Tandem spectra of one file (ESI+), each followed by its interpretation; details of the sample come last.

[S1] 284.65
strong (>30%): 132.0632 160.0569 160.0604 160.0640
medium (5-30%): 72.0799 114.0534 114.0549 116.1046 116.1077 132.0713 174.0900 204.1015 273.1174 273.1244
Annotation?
Unassigned. RT 11.6 min.

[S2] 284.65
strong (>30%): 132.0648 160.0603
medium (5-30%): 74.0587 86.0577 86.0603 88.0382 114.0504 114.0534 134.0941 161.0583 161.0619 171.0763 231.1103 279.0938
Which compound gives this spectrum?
No confident match or formula. RT 11.6 min.

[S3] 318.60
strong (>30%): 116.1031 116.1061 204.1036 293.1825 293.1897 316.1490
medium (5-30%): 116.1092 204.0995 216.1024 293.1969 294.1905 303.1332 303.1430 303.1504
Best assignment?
Unknown. RT 11.6 min.

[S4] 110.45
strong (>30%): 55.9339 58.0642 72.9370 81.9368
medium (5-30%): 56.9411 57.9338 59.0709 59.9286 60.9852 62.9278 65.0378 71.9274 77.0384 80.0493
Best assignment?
Unknown. RT 11.6 min.

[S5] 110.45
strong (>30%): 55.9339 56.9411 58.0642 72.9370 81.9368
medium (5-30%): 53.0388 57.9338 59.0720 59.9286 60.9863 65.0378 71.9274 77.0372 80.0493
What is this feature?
Not annotated. RT 11.6 min.

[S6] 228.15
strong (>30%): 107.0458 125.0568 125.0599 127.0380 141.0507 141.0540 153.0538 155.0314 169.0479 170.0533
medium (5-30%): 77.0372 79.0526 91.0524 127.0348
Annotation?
No confident match or formula. RT 11.6 min.

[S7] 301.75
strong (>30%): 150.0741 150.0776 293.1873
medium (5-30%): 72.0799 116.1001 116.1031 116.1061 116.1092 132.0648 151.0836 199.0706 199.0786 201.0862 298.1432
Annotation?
No confident match or formula. RT 11.6 min.

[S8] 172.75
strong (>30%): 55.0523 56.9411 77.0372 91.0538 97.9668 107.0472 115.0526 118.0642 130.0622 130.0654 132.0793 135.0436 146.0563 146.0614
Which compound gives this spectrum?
No confident match or formula. RT 11.7 min.

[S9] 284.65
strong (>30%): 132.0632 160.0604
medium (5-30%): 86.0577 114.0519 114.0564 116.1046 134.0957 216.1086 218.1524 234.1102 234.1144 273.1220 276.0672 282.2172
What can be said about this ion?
No annotation. RT 11.6 min.

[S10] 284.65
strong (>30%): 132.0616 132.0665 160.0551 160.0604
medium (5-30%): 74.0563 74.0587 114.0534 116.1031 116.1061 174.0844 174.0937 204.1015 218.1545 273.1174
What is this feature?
Not annotated. RT 11.6 min.

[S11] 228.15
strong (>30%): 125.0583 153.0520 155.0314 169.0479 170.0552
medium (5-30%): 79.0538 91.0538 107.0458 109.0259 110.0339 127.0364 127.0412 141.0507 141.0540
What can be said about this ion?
Fragments with one fitting formula: 79.0538 C6H7+. RT 11.6 min.

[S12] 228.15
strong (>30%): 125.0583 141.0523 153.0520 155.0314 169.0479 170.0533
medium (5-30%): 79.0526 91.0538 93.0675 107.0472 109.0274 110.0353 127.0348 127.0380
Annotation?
Not annotated. RT 11.6 min.

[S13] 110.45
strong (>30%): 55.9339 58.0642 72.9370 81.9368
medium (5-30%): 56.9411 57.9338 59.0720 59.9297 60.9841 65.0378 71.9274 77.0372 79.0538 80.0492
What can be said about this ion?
Not annotated. RT 11.6 min.

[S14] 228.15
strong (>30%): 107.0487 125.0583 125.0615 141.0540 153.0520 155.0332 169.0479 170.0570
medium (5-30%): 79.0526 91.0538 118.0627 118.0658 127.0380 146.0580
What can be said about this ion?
Not annotated. RT 11.6 min.

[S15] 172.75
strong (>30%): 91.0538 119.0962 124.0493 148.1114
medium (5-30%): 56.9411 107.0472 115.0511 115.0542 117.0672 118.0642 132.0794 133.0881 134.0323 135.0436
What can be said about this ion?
Not annotated. RT 11.6 min.

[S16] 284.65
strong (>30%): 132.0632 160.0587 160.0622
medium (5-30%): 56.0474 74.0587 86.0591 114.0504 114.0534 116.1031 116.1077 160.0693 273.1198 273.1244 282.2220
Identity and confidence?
Unassigned. RT 11.6 min.

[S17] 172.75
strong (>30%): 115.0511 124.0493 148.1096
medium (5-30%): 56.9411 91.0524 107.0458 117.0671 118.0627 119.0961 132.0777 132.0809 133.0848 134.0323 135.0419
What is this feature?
Unassigned. RT 11.6 min.

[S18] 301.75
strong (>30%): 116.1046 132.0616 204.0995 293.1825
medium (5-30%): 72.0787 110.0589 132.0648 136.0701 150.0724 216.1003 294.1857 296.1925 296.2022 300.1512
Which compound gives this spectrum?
Unassigned. RT 11.6 min.

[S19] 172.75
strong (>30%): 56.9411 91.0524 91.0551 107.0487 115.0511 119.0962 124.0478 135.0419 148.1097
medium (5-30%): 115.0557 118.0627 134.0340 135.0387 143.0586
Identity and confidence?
No confident match or formula. RT 11.6 min.

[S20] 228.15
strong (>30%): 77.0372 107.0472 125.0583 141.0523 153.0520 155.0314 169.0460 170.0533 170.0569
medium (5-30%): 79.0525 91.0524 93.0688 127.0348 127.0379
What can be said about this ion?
No annotation. RT 11.6 min.

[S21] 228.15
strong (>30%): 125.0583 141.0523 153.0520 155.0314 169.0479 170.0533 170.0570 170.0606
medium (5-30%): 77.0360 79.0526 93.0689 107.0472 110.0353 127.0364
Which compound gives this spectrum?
Unassigned. RT 11.6 min.

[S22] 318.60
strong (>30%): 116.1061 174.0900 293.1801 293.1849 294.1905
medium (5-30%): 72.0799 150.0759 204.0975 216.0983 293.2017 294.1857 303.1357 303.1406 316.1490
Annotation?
No confident match or formula. RT 11.6 min.

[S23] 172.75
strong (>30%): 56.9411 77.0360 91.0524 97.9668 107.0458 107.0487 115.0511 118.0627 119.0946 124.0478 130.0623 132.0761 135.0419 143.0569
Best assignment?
Unassigned. RT 11.6 min.

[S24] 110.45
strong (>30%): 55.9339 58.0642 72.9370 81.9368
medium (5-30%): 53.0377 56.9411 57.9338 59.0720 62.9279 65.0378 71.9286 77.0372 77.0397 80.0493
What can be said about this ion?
Unknown. RT 11.6 min.

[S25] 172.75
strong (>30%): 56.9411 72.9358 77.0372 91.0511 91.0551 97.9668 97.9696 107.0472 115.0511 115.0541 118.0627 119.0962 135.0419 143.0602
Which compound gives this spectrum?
Unassigned. RT 11.6 min.

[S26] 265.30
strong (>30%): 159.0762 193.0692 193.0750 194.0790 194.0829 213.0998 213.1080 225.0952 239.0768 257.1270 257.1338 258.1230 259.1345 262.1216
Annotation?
Unassigned. RT 11.6 min.

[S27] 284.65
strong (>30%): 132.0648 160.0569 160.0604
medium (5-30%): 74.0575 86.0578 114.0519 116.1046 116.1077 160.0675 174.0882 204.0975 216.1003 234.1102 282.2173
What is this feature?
No annotation. RT 11.6 min.

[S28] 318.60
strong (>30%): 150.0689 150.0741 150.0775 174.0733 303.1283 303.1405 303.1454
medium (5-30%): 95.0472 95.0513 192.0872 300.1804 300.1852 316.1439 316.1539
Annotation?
Unassigned. RT 11.6 min.

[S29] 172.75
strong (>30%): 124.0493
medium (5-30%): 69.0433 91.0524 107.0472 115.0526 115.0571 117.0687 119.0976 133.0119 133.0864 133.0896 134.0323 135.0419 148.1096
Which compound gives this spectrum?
No annotation. RT 11.6 min.

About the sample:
Study organism: Water
Study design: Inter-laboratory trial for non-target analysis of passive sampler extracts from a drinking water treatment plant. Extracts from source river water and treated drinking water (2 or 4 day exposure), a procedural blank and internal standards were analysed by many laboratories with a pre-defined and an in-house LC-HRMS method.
Method: in-house method, reversed-phase LC-HRMS
Material: river water passive sampler extract
Repository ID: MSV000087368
